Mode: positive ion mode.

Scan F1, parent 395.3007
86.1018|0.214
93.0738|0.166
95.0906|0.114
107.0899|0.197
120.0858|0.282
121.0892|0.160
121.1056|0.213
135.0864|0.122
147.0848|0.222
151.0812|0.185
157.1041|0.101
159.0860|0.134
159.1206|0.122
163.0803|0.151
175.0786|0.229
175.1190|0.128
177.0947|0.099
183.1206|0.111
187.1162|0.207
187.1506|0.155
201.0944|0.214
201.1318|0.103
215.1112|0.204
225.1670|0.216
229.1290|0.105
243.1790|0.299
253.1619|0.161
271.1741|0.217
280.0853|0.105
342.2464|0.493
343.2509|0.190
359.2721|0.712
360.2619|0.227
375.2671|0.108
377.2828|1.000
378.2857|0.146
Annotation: Losses from the precursor: H2O + NH3 to 360.2619. No formula scored well. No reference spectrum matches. tR 240 s.

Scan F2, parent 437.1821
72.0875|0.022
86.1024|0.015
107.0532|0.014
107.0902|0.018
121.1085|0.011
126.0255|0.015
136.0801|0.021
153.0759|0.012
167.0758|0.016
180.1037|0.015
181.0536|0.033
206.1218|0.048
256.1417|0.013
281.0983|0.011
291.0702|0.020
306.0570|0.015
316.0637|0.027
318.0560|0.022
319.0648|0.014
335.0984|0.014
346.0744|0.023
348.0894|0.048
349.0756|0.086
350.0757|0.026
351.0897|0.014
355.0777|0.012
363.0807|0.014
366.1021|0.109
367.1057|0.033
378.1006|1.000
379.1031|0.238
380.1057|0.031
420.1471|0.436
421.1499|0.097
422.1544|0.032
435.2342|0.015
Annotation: Formula candidates: C23H25N4O5+, score 0.15. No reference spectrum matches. tR 242 s.

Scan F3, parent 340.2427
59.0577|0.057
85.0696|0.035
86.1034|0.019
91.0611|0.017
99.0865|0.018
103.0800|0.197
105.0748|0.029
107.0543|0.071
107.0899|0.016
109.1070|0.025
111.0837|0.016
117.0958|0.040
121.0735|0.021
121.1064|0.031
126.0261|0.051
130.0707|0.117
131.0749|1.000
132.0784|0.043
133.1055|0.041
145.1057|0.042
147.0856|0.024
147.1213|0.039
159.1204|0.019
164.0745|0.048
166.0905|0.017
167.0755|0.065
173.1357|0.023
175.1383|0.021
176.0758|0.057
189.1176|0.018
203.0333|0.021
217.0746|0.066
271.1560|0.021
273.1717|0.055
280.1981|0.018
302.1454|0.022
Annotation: Formula candidates: C18H34N3OS+, score 0.10. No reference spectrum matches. tR 245 s.

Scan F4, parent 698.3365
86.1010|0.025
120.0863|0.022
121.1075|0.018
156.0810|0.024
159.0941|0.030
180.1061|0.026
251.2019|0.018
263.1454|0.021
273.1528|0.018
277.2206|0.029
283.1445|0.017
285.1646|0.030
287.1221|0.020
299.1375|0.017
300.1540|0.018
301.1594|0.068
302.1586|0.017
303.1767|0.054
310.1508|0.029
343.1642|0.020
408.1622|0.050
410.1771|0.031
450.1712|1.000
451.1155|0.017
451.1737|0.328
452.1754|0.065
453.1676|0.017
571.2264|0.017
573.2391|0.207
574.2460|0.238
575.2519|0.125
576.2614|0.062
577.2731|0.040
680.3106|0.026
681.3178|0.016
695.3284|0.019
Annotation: Formula candidates: C34H53NO12P+, score 0.11. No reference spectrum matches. tR 261 s.

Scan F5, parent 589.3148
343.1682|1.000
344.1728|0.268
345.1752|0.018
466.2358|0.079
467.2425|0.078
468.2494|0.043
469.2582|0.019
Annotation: Formula candidates: C29H50O10P+, score 0.21. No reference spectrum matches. tR 265 s.

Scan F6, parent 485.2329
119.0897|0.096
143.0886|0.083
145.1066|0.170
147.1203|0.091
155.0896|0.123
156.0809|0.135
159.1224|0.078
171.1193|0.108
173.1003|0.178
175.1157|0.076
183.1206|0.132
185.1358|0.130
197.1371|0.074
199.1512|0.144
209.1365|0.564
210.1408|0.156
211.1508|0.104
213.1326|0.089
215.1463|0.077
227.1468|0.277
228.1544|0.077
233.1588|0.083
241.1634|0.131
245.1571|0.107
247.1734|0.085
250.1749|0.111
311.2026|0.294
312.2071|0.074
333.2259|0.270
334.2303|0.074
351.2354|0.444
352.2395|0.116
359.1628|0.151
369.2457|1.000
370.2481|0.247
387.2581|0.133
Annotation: Ion formula probably C24H38O8P+. tR 273 s.

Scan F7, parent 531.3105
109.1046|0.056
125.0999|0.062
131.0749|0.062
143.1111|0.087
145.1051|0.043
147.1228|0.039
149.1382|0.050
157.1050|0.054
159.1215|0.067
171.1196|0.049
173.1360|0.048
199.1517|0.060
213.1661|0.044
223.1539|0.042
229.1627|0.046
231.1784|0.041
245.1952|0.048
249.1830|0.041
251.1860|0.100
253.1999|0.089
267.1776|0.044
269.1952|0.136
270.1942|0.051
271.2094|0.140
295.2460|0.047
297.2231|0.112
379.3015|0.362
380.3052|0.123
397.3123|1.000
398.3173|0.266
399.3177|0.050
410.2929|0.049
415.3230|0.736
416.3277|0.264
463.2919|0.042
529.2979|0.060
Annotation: Ion formula probably C27H48O8P+. This scan alone may not settle the call. tR 287 s.

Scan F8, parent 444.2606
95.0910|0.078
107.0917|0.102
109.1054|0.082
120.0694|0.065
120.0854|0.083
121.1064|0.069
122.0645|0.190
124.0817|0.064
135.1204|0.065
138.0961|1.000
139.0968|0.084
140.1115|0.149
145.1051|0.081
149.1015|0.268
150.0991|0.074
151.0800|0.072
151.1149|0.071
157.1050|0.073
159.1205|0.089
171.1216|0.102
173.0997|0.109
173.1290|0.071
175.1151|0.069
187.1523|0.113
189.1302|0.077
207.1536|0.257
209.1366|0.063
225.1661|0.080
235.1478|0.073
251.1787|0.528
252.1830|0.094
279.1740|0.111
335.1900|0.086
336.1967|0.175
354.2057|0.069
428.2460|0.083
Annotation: No formula scored well. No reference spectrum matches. tR 316 s.

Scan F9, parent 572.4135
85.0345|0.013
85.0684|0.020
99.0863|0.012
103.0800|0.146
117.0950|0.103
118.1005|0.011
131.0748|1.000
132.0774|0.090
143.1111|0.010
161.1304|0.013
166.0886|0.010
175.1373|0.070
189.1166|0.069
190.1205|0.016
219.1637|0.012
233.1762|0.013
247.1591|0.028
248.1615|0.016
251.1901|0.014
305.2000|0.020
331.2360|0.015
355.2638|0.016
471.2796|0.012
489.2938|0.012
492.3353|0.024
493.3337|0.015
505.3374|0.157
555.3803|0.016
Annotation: Ion formula probably C31H58NO8+. This spectrum alone may not be enough to confirm it. tR 329 s.

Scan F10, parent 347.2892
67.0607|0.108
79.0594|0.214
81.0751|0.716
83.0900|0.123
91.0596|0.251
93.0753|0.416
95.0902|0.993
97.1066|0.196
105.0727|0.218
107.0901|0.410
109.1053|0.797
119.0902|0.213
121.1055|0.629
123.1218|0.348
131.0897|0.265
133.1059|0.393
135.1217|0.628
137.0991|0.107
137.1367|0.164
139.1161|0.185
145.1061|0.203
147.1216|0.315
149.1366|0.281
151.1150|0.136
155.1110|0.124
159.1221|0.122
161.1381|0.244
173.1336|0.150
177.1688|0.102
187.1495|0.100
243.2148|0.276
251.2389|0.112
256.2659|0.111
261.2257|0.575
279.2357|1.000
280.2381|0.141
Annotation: No formula scored well. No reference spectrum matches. tR 333 s.

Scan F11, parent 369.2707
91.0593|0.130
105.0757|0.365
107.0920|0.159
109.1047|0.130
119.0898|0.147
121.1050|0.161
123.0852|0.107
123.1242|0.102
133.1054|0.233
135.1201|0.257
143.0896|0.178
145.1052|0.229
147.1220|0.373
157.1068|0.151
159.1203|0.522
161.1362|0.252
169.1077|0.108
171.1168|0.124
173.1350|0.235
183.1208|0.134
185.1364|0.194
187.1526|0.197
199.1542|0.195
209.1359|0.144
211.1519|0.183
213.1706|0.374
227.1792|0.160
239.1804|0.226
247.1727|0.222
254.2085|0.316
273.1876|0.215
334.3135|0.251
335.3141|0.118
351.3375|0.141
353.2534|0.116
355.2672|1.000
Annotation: Formula candidates: C19H37N4OS+, score 0.11. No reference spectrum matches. tR 334 s.

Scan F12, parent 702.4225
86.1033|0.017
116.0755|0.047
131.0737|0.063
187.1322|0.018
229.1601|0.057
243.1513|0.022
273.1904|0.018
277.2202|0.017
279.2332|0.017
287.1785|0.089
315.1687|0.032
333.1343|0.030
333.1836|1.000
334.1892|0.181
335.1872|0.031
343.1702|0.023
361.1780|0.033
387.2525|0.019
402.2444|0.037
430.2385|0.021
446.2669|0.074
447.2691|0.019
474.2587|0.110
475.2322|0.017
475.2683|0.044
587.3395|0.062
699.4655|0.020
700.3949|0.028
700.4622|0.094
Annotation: No formula scored well. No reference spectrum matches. tR 362 s.

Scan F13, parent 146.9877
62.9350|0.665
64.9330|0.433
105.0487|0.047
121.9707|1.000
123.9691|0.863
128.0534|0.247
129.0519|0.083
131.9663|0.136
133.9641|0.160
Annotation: Likely inorganic or metal-containing ion. tR 377 s.

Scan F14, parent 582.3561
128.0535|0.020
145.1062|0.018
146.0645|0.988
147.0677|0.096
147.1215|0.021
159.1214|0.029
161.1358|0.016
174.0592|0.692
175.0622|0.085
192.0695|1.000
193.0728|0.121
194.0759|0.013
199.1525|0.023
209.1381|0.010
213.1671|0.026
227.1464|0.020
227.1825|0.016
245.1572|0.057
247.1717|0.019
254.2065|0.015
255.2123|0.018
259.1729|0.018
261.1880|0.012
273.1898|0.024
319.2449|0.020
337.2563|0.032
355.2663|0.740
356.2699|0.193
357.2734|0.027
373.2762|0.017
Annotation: Ion formula probably C30H50N3O6S+. The selected precursor is its M+2 isotope peak. tR 378 s.

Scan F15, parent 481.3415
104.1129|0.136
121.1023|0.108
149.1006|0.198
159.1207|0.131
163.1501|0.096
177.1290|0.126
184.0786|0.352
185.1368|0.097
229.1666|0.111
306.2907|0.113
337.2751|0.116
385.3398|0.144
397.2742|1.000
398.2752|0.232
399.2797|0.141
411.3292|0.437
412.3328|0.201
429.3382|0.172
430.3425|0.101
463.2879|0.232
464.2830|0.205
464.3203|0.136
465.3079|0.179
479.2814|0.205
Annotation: Low-mass fragments fit 163.1501 C12H19+, 121.1023 C9H13+. No formula scored well. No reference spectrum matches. tR 392 s.

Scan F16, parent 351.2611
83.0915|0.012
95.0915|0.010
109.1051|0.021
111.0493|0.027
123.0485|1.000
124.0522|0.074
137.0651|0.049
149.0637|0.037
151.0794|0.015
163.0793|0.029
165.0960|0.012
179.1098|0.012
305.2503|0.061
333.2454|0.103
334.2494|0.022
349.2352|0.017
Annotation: Formula candidates: C18H39O4S+, score 0.18. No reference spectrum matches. tR 400 s.

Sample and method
Instrument: impact
Run type: pooled QC
Method: LC-MS C18 positive ESI, maXis Impact
Tags: Chagas, fecal, Trypanosoma cruzi
MassIVE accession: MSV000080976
